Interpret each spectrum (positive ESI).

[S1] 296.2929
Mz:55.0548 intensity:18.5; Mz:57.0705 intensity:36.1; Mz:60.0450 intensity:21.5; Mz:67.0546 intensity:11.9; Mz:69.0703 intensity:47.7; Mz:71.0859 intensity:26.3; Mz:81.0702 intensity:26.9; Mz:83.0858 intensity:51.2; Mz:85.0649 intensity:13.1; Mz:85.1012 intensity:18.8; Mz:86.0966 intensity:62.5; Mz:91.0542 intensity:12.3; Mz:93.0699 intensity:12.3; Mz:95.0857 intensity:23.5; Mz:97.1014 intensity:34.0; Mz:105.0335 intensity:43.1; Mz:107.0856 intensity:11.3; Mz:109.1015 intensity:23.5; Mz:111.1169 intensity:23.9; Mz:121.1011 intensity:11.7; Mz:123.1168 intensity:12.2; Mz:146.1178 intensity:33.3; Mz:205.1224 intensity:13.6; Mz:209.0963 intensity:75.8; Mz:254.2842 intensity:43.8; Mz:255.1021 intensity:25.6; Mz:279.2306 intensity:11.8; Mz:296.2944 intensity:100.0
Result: The ion is C19H38NO+. Estimated probability 0.98. Observed at 5.2 min.
Fragment ions: 55.0548 = C4H7+; 57.0705 = C4H9+; 60.0450 = C2H6NO+; 67.0546 = C5H7+; 69.0703 = C5H9+; 71.0859 = C5H11+; 81.0702 = C6H9+; 83.0858 = C6H11+; 85.0649 = C5H9O+; 85.1012 = C6H13+; 86.0966 = C5H12N+; 91.0542 = C7H7+; 93.0699 = C7H9+; 95.0857 = C7H11+; 97.1014 = C7H13+; 107.0856 = C8H11+; 109.1015 = C8H13+; 111.1169 = C8H15+; 121.1011 = C9H13+; 123.1168 = C9H15+; 254.2842 = C17H36N+; 296.2944 = C19H38NO+ precursor

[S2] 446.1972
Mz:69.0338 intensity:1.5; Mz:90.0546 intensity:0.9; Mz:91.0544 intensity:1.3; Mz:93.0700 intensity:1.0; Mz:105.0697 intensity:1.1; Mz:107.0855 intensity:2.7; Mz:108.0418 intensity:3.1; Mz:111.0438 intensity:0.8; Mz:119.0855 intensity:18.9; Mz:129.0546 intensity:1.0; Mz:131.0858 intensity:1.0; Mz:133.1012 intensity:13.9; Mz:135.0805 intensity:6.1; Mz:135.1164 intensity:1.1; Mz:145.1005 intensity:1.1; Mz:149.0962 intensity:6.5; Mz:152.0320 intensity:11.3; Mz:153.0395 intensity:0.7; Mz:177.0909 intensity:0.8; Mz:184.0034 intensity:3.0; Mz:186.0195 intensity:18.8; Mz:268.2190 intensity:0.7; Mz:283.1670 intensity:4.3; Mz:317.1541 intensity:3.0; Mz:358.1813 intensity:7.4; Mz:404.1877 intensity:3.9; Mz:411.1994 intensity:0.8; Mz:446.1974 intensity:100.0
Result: Likely formula C22H33NO5S ([M+Na]+, ion C22H33NNaO5S+). This ion alone may not settle the call. Estimated probability 0.71. Observed at 5.1 min.
Fragment ions: 69.0338 = C4H5O+; 90.0546 = C3H8NO2+; 91.0544 = C7H7+; 93.0700 = C7H9+; 105.0697 = C8H9+; 107.0855 = C8H11+; 108.0418 = C4H7NNaO+; 111.0438 = C6H7O2+; 119.0855 = C9H11+; 129.0546 = C6H9O3+; 131.0858 = C10H11+; 133.1012 = C10H13+; 135.0805 = C9H11O+; 135.1164 = C10H15+; 145.1005 = C11H13+; 149.0962 = C10H13O+; 152.0320 = C5H7NNaO3+; 177.0909 = C11H13O2+; 283.1670 = C17H24NaO2+; 317.1541 = C17H26NaO2S+; 358.1813 = C19H29NNaO2S+; 404.1877 = C20H31NNaO4S+; 446.1974 = C22H33NNaO5S+ precursor

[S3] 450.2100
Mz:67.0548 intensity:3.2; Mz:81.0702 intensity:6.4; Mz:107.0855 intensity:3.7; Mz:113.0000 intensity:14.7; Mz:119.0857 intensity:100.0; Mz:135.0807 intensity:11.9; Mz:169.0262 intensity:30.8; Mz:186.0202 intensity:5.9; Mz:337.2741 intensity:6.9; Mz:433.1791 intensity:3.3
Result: Low-mass fragments fit 135.0807 C9H11O+, 119.0857 C9H11+, 81.0702 C6H9+. Candidate ion formulas, none certain: C21H33NNaO8+ (score 0.12, explains 72%). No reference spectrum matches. Observed at 5.3 min.

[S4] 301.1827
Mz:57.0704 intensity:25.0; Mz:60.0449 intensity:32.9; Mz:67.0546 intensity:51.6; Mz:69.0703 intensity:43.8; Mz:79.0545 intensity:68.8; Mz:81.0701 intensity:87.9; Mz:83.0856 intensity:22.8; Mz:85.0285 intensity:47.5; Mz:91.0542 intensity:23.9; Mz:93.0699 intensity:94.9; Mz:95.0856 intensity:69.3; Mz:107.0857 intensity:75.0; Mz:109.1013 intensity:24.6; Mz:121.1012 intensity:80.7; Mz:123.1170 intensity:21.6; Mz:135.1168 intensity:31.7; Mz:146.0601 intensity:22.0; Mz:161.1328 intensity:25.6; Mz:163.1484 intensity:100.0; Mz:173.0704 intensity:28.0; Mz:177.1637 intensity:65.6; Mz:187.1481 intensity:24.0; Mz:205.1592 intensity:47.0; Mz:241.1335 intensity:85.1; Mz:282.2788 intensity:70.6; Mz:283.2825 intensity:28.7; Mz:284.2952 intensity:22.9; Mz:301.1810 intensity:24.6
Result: Low-mass fragments fit 163.1484 C12H19+, 135.1168 C10H15+, 123.1170 C9H15+, 121.1012 C9H13+, 109.1013 C8H13+, 107.0857 C8H11+, 95.0856 C7H11+, 93.0699 C7H9+, 91.0542 C7H7+, 85.0285 C4H5O2+, 83.0856 C6H11+, 81.0701 C6H9+, 79.0545 C6H7+, 69.0703 C5H9+, 67.0546 C5H7+, 60.0449 C2H6NO+, 57.0704 C4H9+. Often a marker: 91.0542 (benzyl or tropylium); isomers are possible. No formula scored well. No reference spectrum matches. Observed at 5.1 min.

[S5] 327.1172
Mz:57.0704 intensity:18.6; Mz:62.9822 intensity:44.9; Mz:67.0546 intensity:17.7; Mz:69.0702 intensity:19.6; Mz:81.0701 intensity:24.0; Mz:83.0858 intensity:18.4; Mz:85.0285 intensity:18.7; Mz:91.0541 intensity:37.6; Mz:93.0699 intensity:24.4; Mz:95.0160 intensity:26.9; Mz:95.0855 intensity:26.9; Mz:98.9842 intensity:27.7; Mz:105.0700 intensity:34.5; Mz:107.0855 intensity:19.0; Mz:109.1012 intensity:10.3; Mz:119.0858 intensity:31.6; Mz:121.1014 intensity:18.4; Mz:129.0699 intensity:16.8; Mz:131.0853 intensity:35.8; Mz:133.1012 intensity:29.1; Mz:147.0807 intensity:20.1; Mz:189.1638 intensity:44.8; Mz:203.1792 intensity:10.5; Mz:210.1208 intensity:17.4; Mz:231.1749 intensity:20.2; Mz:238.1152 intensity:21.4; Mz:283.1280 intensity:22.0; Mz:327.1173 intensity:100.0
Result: Losses from the precursor: CO2 to 283.1280. Low-mass fragments fit 133.1012 C10H13+, 131.0853 C10H11+, 129.0699 C10H9+, 121.1014 C9H13+, 119.0858 C9H11+, 109.1012 C8H13+, 107.0855 C8H11+, 105.0700 C8H9+, 95.0855 C7H11+, 93.0699 C7H9+, 91.0541 C7H7+, 85.0285 C4H5O2+, 83.0858 C6H11+, 81.0701 C6H9+, 69.0702 C5H9+, 67.0546 C5H7+, 57.0704 C4H9+. Often a marker: 91.0541 (benzyl or tropylium); isomers are possible. No formula scored well. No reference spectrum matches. Observed at 5.1 min.

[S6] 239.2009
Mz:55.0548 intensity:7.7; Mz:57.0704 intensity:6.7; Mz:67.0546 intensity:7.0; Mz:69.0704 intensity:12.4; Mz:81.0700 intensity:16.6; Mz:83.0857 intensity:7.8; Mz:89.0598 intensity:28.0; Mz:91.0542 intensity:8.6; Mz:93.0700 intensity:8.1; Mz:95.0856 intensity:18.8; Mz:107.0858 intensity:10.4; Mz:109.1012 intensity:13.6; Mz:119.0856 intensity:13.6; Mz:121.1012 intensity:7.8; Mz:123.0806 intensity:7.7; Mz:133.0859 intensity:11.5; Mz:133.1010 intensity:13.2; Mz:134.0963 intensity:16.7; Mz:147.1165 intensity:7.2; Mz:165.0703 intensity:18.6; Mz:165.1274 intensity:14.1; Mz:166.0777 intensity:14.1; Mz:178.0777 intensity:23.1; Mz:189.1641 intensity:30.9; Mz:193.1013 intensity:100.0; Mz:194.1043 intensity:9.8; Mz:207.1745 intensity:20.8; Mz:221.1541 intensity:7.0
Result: The ion is C15H27O2+. Observed at 5.2 min.

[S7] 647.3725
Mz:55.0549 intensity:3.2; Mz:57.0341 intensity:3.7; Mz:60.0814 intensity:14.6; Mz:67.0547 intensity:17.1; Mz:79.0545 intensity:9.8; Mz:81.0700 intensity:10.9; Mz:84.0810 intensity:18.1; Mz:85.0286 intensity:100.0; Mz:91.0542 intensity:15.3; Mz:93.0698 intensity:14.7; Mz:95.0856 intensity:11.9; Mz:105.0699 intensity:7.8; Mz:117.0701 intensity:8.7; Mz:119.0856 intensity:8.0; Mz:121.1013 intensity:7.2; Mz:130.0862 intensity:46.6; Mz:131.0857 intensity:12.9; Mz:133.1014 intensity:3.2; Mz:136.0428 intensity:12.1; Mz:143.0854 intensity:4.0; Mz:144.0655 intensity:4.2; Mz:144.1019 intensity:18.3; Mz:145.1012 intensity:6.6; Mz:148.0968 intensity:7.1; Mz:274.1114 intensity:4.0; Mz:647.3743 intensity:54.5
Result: Low-mass fragments fit 148.0968 C6H14NO3+, 145.1012 C11H13+, 131.0857 C10H11+, 121.1013 C9H13+, 119.0856 C9H11+, 117.0701 C9H9+, 105.0699 C8H9+, 95.0856 C7H11+, 93.0698 C7H9+, 91.0542 C7H7+, 85.0286 C4H5O2+, 84.0810 C5H10N+, 81.0700 C6H9+, 79.0545 C6H7+, 67.0547 C5H7+, 60.0814 C3H10N+. Often a marker: 91.0542 (benzyl or tropylium), 85.0286 (the acylcarnitine marker), 84.0810 (lysine or pipecolate immonium); isomers are possible. Candidate ion formulas, none certain: C35H55N2O7S+ (score 0.13, explains 100%). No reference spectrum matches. Observed at 5.1 min.

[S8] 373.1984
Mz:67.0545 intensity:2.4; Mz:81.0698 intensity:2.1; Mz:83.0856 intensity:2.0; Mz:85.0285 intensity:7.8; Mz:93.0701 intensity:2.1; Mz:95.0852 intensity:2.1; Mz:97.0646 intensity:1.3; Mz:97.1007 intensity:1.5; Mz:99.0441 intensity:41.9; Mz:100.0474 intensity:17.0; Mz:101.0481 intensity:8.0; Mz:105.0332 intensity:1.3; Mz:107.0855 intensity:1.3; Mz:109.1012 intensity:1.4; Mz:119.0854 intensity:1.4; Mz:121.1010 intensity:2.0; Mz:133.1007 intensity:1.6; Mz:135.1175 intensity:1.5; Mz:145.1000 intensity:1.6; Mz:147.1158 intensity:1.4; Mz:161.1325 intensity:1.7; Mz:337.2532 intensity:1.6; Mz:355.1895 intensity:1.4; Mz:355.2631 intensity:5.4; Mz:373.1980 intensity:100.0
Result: Best ion formula, uncertain: C20H30NaO5+. Estimated probability 0.60. Observed at 5.0 min.
Fragment ions: 67.0545 = C5H7+; 81.0698 = C6H9+; 83.0856 = C6H11+; 85.0285 = C4H5O2+; 93.0701 = C7H9+; 95.0852 = C7H11+; 99.0441 = C5H7O2+; 121.1010 = C9H13+; 161.1325 = C12H17+; 373.1980 = C20H30NaO5+ precursor

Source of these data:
Source: Homo sapiens
MS platform: Q Exactive
Study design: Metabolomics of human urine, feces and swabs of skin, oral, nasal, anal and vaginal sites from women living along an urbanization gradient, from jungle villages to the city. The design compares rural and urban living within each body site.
Extract: methanol
Clinical group: healthy
Method: C18 positive ESI, Q Exactive
Material: urine
Study: Amerindians UrbanizationGradient
Tags: feces, urine, skin, urban
